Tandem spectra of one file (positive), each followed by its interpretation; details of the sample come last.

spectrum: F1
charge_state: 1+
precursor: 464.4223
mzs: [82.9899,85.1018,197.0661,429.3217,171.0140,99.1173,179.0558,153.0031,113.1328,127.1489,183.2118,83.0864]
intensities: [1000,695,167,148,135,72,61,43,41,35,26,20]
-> Small ions: 99.1173 C7H15+, 85.1018 C6H13+. No confident formula. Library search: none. RT = 8.8 min

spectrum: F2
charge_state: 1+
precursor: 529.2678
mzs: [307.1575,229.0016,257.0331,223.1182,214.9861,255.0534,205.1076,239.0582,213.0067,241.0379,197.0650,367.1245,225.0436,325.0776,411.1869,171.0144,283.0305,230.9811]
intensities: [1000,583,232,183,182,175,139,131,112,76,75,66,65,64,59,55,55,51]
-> Formula candidates: C23H45O11S+ (score 0.88, explains 91%). The first would be C23H44O11S as [M+H]+. If C23H45O11S+: fragment formulas: 411.1869 C17H31O11+, 367.1245 C14H23O11+, 325.0776 C11H17O11+, 307.1575 C14H27O5S+, 283.0305 C8H11O11+, 257.0331 C7H13O8S+, 255.0534 C8H15O7S+, 241.0379 C7H13O7S+, 230.9811 C4H7O9S+, 229.0016 C5H9O8S+, 225.0436 C7H13O6S+, 223.1182 C9H19O6+, 214.9861 C4H7O8S+, 213.0067 C5H9O7S+, 205.1076 C9H17O5+, 171.0144 C3H7O8+. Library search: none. RT = 8.9 min

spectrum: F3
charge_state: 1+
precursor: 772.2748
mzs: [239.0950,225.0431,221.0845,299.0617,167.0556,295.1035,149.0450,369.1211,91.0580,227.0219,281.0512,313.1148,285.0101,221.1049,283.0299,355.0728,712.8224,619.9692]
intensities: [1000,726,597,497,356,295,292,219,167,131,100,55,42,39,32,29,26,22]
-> Reads as siloxane background ion. (p = 0.95). RT = 9.0 min

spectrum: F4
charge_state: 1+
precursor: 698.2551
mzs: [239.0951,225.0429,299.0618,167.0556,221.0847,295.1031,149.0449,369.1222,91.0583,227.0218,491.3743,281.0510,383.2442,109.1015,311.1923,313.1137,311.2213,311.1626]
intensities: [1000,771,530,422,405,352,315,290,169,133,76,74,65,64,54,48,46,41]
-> Reads as siloxane background ion. (p = 0.95). RT = 9.0 min

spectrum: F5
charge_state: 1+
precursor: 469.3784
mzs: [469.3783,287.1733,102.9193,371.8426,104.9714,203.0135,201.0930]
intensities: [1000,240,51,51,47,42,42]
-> Ion formula probably C26H55NaO3P+. RT = 9.0 min

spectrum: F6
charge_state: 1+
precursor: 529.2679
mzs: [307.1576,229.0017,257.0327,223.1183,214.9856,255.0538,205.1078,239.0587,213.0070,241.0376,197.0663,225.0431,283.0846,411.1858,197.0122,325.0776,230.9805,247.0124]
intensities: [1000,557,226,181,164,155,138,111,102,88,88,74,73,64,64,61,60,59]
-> Formula candidates: C23H45O11S+ (score 0.86, explains 100%). The first would be C23H44O11S as [M+H]+. If C23H45O11S+: assigned ions: 411.1858 C21H31O6S+, 325.0776 C11H17O11+, 307.1576 C14H27O5S+, 283.0846 C10H19O7S+, 257.0327 C7H13O8S+, 255.0538 C8H15O7S+, 247.0124 C5H11O9S+, 241.0376 C7H13O7S+, 239.0587 C8H15O6S+, 230.9805 C4H7O9S+, 229.0017 C5H9O8S+, 225.0431 C7H13O6S+, 223.1183 C9H19O6+, 214.9856 C4H7O8S+, 213.0070 C5H9O7S+, 205.1078 C9H17O5+, 197.0663 C6H13O7+, 197.0122 C5H9O6S+. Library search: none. RT = 9.0 min

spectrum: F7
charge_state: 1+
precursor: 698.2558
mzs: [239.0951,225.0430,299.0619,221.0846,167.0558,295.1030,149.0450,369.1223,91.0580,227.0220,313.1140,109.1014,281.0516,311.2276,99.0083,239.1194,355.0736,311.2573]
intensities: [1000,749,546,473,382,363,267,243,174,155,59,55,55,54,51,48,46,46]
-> Reads as siloxane background ion. (p = 0.95). RT = 9.0 min

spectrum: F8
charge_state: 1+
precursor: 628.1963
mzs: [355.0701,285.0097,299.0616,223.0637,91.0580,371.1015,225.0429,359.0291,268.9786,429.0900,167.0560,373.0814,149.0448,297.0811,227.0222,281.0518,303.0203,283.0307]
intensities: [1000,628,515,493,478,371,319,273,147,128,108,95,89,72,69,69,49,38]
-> Reads as siloxane background ion. (p = 0.95). RT = 9.1 min

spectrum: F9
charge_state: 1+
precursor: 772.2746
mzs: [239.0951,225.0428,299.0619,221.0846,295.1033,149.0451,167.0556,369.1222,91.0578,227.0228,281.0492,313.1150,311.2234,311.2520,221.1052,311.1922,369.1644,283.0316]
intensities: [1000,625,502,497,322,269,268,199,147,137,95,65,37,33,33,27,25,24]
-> Reads as siloxane background ion. (p = 0.95). RT = 9.1 min

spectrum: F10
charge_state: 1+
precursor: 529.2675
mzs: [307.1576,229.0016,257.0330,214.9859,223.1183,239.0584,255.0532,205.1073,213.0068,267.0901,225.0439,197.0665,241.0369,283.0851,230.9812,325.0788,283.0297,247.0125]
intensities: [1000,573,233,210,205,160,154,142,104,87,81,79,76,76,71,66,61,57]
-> Formula candidates: C23H45O11S+ (score 0.87, explains 96%). The first would be C23H44O11S as [M+H]+. If C23H45O11S+: assigned ions: 325.0788 C11H17O11+, 307.1576 C14H27O5S+, 283.0851 C10H19O7S+, 283.0297 C8H11O11+, 267.0901 C10H19O6S+, 257.0330 C7H13O8S+, 255.0532 C8H15O7S+, 247.0125 C5H11O9S+, 239.0584 C8H15O6S+, 230.9812 C4H7O9S+, 229.0016 C5H9O8S+, 225.0439 C7H13O6S+, 223.1183 C9H19O6+, 214.9859 C4H7O8S+, 213.0068 C5H9O7S+, 205.1073 C9H17O5+, 197.0665 C6H13O7+. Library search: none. RT = 9.1 min

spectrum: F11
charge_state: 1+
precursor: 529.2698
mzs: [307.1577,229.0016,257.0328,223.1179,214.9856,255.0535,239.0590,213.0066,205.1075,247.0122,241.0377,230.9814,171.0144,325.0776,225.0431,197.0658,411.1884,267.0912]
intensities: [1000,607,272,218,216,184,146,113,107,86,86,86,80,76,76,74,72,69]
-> Formula candidates: C23H45O11S+ (score 0.14, explains 100%). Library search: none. RT = 9.1 min

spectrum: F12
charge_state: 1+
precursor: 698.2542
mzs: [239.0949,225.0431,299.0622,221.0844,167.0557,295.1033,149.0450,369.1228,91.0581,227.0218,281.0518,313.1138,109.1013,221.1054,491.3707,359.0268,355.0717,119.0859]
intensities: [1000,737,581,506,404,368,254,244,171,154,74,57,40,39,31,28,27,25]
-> Reads as siloxane background ion. (p = 0.95). RT = 9.1 min

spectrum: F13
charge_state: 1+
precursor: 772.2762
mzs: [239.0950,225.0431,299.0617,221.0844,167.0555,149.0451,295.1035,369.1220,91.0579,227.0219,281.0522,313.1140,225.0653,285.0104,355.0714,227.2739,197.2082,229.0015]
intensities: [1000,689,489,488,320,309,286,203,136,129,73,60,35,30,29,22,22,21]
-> Reads as siloxane background ion. (p = 0.95). RT = 9.2 min

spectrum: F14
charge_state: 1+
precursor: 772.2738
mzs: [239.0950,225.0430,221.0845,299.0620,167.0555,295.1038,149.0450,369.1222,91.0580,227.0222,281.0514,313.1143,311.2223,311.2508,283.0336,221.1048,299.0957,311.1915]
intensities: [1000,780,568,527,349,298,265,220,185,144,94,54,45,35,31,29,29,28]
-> Reads as siloxane background ion. (p = 0.95). RT = 9.2 min

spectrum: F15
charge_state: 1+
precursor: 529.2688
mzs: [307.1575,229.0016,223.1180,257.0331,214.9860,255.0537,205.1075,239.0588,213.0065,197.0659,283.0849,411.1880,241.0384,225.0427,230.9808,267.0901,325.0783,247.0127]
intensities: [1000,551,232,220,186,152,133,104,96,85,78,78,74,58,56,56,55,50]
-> Formula candidates: C23H45O11S+ (score 0.37, explains 100%). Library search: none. RT = 9.2 min

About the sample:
Mass spectrometer: Q Exactive
Run type: blank
Title: Iron titration into siderophore standards - negative ionization
Repository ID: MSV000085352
